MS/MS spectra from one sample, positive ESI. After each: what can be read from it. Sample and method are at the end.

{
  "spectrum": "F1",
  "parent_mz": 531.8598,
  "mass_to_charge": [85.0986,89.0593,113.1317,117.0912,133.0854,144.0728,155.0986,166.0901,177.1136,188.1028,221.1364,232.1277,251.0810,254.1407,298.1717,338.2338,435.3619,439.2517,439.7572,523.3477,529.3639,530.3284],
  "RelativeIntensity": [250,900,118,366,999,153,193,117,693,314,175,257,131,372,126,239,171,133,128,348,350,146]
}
By mass alone: 117.0912 C6H13O2+, 113.1317 C8H17+, 89.0593 C4H9O2+. Often a marker: 89.0593 (polyethylene glycol unit); isomers are possible. No confident formula. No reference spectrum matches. RT = 6.3 min

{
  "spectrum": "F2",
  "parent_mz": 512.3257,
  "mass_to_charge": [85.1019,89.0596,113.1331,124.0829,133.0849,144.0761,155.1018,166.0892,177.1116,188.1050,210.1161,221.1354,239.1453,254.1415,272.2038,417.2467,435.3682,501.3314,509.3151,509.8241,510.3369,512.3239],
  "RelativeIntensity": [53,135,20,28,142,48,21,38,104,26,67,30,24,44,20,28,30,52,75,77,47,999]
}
By mass alone: 144.0761 C5H10N3O2+, 89.0596 C4H9O2+. Often a marker: 89.0596 (polyethylene glycol unit); isomers are possible. No confident formula. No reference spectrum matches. RT = 6.3 min

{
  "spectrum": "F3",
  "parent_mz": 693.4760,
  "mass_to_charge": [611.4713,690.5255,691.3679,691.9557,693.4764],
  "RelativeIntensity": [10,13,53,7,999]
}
Tentative composition C34H70NaO12+. This ion alone may not settle the call. RT = 6.3 min

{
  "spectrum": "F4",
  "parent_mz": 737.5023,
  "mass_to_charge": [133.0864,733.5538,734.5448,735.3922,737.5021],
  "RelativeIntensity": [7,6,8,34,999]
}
Tentative composition C36H74NaO13+. This scan alone may not settle the call. RT = 6.3 min

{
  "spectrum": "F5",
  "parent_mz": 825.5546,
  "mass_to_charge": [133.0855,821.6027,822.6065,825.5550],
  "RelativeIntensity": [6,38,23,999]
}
Tentative composition C40H82NaO15+. This ion alone may not settle the call. RT = 6.3 min

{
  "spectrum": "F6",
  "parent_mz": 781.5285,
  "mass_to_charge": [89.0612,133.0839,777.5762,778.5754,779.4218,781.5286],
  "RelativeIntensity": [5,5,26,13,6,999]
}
Tentative composition C38H78NaO14+. This ion alone may not settle the call. RT = 6.3 min

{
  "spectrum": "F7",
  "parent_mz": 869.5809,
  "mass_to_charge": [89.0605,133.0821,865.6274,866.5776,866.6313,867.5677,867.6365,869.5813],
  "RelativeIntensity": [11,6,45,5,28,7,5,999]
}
Tentative composition C42H86NaO16+. This ion alone may not settle the call. RT = 6.4 min

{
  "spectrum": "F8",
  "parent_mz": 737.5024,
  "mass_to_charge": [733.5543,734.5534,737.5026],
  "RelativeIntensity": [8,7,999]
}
Tentative composition C36H74NaO13+. This scan alone may not settle the call. RT = 6.4 min
